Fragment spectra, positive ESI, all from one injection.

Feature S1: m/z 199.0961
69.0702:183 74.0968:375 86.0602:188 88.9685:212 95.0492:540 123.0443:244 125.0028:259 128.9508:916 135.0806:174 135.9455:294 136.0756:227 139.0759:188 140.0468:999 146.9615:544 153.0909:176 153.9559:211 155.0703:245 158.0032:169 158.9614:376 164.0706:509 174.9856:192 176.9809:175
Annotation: Likely formula C10H14O4 ([M+H]+, ion C10H15O4+). Some main peaks are unassigned, so the spectrum may be mixed. Elutes at 1.0 min.

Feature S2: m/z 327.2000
73.0286:147[C3H5O2+] 81.1092:22 87.0441:49[C4H7O2+] 88.0760:26 89.0598:999[C4H9O2+] 97.0648:114[C6H9O+] 98.9843:47 103.0390:36 133.0860:542[C6H13O3+] 140.0678:42 177.1120:138[C8H17O4+] 226.9578:26 283.1758:182[C12H27O7+] 309.8371:24
Annotation: [M+H]+ of C14H30O8; best candidate, uncertain: heptaethylene glycol, OCCOCCOCCOCCOCCOCCOCCO. Class: Organooxygen compounds. Elutes at 1.0 min.
Candidates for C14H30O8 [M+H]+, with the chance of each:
- heptaethylene glycol, OCCOCCOCCOCCOCCOCCOCCO 0.58
- something else 0.42

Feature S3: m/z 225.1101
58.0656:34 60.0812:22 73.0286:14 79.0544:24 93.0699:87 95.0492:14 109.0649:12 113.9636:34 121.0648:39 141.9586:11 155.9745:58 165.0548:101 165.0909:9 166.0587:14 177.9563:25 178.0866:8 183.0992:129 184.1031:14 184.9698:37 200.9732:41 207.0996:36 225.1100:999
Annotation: Ion formula probably C10H18NaO4+. A better scan would help confirm this. Elutes at 1.1 min.

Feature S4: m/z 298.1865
60.0812:261 70.0655:137 81.0702:94[C6H9+] 87.0443:749[C4H7O2+] 89.0598:481[C4H9O2+] 97.0650:266[C6H9O+] 103.0390:590[C4H7O3+] 103.0755:79[C5H11O2+] 112.0868:148 121.0859:71[C5H13O3+] 131.0701:310[C6H11O3+] 133.0859:305[C6H13O3+] 147.0663:70[C6H11O4+] 170.0576:999 171.0597:76 207.1227:359[C9H19O5+] 232.9277:102 234.7361:65 235.1171:143[C10H19O6+] 253.1286:803[C10H21O7+] 254.1315:125 281.1509:98
Annotation: Ion formula probably C12H28NO7+. Elutes at 1.1 min.

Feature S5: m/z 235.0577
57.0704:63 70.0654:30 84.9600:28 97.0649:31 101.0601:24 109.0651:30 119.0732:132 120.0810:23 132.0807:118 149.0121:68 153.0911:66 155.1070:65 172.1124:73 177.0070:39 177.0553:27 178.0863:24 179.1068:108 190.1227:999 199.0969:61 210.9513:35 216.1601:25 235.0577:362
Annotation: Ion formula probably C10H12NaO5+. Another ion of the same compound would help confirm this. Some main peaks are unassigned, so the spectrum may be mixed. Elutes at 1.1 min.

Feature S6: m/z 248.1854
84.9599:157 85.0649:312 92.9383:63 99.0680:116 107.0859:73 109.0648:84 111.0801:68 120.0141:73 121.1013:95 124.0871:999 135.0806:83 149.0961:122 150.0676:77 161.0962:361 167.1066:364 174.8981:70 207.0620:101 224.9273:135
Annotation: Likely formula C12H22O4 ([M+NH4]+, ion C12H26NO4+). Elutes at 1.1 min.

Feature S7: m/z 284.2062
89.0598:688[C4H9O2+] 90.0630:29 133.0859:560[C6H13O3+] 134.0892:35 151.0966:47[C6H15O4+] 177.1122:83 195.1224:37 239.1490:999[C10H23O6+] 240.1524:122 284.2071:22[C12H30NO6+ precursor]
Annotation: [M+NH4]+ of C12H26O6; best candidate, uncertain: 3,6,9,12,15-Pentaoxaheptadecan-1-ol, CCOCCOCCOCCOCCOCCO. Class: Organooxygen compounds. Elutes at 1.1 min.
Candidates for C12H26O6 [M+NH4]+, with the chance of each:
- 3,6,9,12,15-Pentaoxaheptadecan-1-ol, CCOCCOCCOCCOCCOCCO 0.55
- something else 0.45

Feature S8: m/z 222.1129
58.0656:503[C3H8N+] 59.0735:34 73.0287:363[C3H5O2+] 89.0598:286 90.9767:322 91.0542:114[C7H7+] 93.0696:30[C7H9+] 101.0598:28[C5H9O2+] 111.0440:30[C6H7O2+] 119.0492:464[C8H7O+] 133.0858:93 135.0438:96[C8H7O2+] 149.0125:48 149.0235:122[C8H5O3+] 163.0390:156[C9H7O3+] 176.9806:32 177.0907:28[C11H13O2+] 178.1227:452[C11H16NO+] 179.1256:75 181.0836:121 199.9958:66 222.1126:999[C12H16NO3+ precursor]
Annotation: Ion formula probably C12H16NO3+. Elutes at 1.1 min.

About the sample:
Organism: Homo sapiens
Acquired on: Q Exactive
Sample metadata: extract: ethanol-water (9:1); material: feces; method: C18 reverse phase, positive ESI, Q Exactive; time: day 3
Tags: SEED, untargeted metabolomics, fecal
